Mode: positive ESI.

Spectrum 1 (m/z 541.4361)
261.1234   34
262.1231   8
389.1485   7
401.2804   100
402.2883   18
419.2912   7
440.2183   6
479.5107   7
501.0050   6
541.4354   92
Candidate ion formulas, none certain: C34H57N2O3+ (score 0.20, explains 50%). tR 10.2 min.

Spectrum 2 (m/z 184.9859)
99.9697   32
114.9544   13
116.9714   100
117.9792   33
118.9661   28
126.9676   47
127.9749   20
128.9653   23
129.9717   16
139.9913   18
Likely inorganic or metal-containing ion. tR 10.2 min.

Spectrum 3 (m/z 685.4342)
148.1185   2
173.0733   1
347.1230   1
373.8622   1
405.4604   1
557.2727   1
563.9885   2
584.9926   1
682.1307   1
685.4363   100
The ion is C42H63NaO4P+. Another ion of the same compound would help confirm this. tR 10.3 min.

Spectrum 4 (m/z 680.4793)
439.2063   36
495.2650   96 <C30H40O4P+>
496.2693   23
551.3276   100 <C34H48O4P+>
552.3336   41
607.3874   55 <C38H56O4P+ (loss of C4H11N)>
608.3905   14
609.3972   10
663.4547   21 <C42H64O4P+ (loss of NH3)>
664.4517   9 <C41H63NO4P+ (loss of CH4)>
Likely Tris(2,4-di-tert-butylphenyl)phosphate, CC(C)(C)c1ccc(OP(=O)(Oc2ccc(C(C)(C)C)cc2C(C)(C)C)Oc2ccc(C(C)(C)C)cc2C(C)(C)C)c(C(C)(C)C)c1 (C42H63O4P, [M+NH4]+). Class: Organic phosphoric acids and derivatives. tR 10.4 min.
Structure candidates for C42H63O4P [M+NH4]+, most likely first: 0.79 Tris(2,4-di-tert-butylphenyl)phosphate, CC(C)(C)c1ccc(OP(=O)(Oc2ccc(C(C)(C)C)cc2C(C)(C)C)Oc2ccc(C(C)(C)C)cc2C(C)(C)C)c(C(C)(C)C)c1; 0.21 other

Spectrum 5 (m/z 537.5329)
281.2958   14 <C18H37N2+>
282.2796   100 <C18H36NO+>
283.2819   22
299.3050   8 <C18H39N2O+>
[M+H]+ of C34H68N2O2; a weak lead is N-[2-(hexadecanoylamino)ethyl]hexadecanamide, CCCCCCCCCCCCCCCC(=O)NCCNC(=O)CCCCCCCCCCCCCCC or something close to it. Class: Fatty Acyls. tR 10.4 min.
Structure candidates for C34H68N2O2 [M+H]+, most likely first: 0.68 N-[2-(hexadecanoylamino)ethyl]hexadecanamide, CCCCCCCCCCCCCCCC(=O)NCCNC(=O)CCCCCCCCCCCCCCC; 0.32 other

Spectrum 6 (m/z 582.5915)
281.2934   30 <C18H37N2+>
282.2782   100 <C18H36NO+>
283.2809   20
284.2821   8
299.3057   51 <C18H39N2O+>
300.3197   5
537.5440   8
541.4314   4
[M+NH4]+ of C36H72N2O2; a weak lead is N-[2-(hexadecanoylamino)ethyl]octadecanamide, CCCCCCCCCCCCCCCCCC(=O)NCCNC(=O)CCCCCCCCCCCCCCC or something close to it. tR 10.4 min.
Structure candidates for C36H72N2O2 [M+NH4]+, most likely first: 0.67 N-[2-(hexadecanoylamino)ethyl]octadecanamide, CCCCCCCCCCCCCCCCCC(=O)NCCNC(=O)CCCCCCCCCCCCCCC; 0.33 other

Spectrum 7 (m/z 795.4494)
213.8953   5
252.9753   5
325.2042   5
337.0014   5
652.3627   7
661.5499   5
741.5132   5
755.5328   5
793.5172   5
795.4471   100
Tentative composition C40H68NaO14+. tR 10.5 min.

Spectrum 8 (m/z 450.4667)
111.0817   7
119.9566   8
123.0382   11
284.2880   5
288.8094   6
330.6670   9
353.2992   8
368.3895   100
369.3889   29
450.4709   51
Candidate ion formulas, none certain: C30H60NO+ (score 0.22, explains 27%). tR 10.6 min.

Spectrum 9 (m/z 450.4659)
155.0668   8
158.9681   11
162.9772   9
230.0417   10
329.1627   8
368.3896   100 <C24H50NO+ (loss of C6H10)>
369.3932   31
370.3953   9
407.2388   11
450.4606   45 <C30H60NO+ (precursor)>
Tentative composition C30H60NO+. tR 10.6 min.

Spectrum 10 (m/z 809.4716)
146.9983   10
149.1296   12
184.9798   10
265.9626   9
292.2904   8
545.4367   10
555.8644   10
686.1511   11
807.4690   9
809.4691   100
Tentative composition C42H75KO10P+. Another ion of the same compound would help confirm this. tR 10.7 min.

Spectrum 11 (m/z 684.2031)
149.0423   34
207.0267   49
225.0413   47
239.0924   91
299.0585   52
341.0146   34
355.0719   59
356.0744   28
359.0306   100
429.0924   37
Likely siloxane background ion. This scan alone may not settle the call. tR 10.8 min.

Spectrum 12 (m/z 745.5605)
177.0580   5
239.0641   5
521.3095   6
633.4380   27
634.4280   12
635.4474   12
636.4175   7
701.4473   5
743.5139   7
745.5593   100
Tentative composition C45H77O8+. This scan alone may not settle the call. tR 11.2 min.

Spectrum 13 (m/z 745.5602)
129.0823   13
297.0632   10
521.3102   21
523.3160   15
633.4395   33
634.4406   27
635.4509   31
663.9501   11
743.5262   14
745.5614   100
Tentative composition C45H77O8+. This scan alone may not settle the call. tR 11.2 min.

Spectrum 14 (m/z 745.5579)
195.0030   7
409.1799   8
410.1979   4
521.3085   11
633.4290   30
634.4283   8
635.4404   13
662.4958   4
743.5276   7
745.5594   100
Tentative composition C45H77O8+. This scan alone may not settle the call. tR 11.2 min.

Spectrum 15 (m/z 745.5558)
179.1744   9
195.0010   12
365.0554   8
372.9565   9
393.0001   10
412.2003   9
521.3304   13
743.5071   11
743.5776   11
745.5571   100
Tentative composition C45H77O8+. This scan alone may not settle the call. tR 11.3 min.

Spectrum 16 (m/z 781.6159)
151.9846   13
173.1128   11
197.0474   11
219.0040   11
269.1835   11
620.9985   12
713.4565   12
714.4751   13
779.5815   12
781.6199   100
Tentative composition C45H86N2O6P+. This scan alone may not settle the call. tR 11.4 min.

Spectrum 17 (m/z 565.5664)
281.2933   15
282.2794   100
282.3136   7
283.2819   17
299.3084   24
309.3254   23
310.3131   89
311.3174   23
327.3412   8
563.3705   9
The ion is C36H73N2O2+. This scan alone may not settle the call. tR 11.5 min.

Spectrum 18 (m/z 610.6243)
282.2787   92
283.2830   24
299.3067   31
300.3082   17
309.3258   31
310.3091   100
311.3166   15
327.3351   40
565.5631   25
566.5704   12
Candidate ion formulas, none certain: C38H80N3O2+ (score 0.40, explains 64%). Losses from the precursor: C2H7N to 565.5631. tR 11.5 min.

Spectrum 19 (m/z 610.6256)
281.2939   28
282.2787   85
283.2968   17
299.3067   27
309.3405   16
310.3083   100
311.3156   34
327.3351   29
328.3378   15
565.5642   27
Candidate ion formulas, none certain: C38H80N3O2+ (score 0.16, explains 71%). Losses from the precursor: C2H7N to 565.5642. tR 11.5 min.

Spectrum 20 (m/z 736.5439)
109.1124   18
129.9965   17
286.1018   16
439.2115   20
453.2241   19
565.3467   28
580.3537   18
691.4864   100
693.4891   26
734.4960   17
Candidate ion formulas, none certain: C39H79NO9P+ (score 0.15, explains 68%). Losses from the precursor: C2H7N to 691.4864. tR 11.6 min.

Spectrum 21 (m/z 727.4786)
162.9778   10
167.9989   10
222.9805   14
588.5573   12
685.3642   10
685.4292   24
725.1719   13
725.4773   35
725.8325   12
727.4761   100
Losses from the precursor: C3H6 to 685.4292. tR 11.6 min.

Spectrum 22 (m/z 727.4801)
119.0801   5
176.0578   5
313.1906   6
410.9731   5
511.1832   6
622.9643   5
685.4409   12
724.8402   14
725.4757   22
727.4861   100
Small ions: 119.0801 C4H11N2O2+. tR 11.7 min.

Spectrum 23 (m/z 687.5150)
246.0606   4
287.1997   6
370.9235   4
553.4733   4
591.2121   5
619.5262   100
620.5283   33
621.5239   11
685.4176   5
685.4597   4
Likely inorganic or metal-containing ion. tR 11.8 min.

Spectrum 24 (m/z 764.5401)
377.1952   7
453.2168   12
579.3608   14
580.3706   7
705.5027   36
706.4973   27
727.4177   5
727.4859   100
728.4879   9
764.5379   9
Tentative composition C40H79NO10P+. Another ion of the same compound would help confirm this. Much of the strong signal is not assigned to this ion. tR 12.0 min.

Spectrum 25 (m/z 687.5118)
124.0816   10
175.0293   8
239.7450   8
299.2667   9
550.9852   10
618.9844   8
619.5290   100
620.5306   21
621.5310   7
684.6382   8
Likely inorganic or metal-containing ion. This scan alone may not settle the call. tR 12.0 min.

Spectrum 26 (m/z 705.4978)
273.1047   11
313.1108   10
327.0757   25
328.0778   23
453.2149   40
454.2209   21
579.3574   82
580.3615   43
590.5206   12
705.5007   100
Candidate ion formulas, none certain: C38H75O7P2+ (score 0.17, explains 88%). tR 12.1 min.

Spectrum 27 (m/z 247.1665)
124.0874   100 <C6H10N3+>
125.0898   25
148.0864   33 <C8H10N3+ (loss of C4H9N3)>
163.1251   9
165.1183   17
176.0785   8
187.1089   8
202.1155   7
232.1004   7
245.1491   12
The ion is C12H19N6+. This scan alone may not settle the call. tR 12.3 min.

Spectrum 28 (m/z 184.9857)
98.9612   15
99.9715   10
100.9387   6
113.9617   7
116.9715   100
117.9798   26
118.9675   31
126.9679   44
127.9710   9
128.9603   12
Likely inorganic or metal-containing ion. tR 12.4 min.

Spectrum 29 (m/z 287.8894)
156.8695   19
156.8905   16
172.8619   100 <Cl2KO2S+>
190.8729   32
200.8718   19
208.8805   54 <C3Cl2KO4+ (loss of CH5NOS)>
215.9047   16 <C2H5Cl2KNO2S+ (loss of C2O3)>
224.8983   12
226.8930   43
228.8769   16
Tentative composition C4H5Cl2KNO5S+. tR 12.5 min.

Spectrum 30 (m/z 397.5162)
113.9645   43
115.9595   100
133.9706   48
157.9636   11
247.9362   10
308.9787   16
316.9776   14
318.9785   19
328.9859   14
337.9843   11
Likely inorganic or metal-containing ion. This scan alone may not settle the call. tR 12.7 min.

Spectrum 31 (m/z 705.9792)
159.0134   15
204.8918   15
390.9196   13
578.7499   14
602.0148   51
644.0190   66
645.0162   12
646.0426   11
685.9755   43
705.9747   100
Losses from the precursor: HF to 685.9755. tR 13.2 min.

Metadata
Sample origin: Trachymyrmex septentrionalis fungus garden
MS platform: maXis
Extract: DCM:MeOH 2:1
Method: C18 UHPLC, maXis Q-TOF ESI
Material: fungus garden
Project: 20180213 NSF FGA metadata MassIVE
Tags: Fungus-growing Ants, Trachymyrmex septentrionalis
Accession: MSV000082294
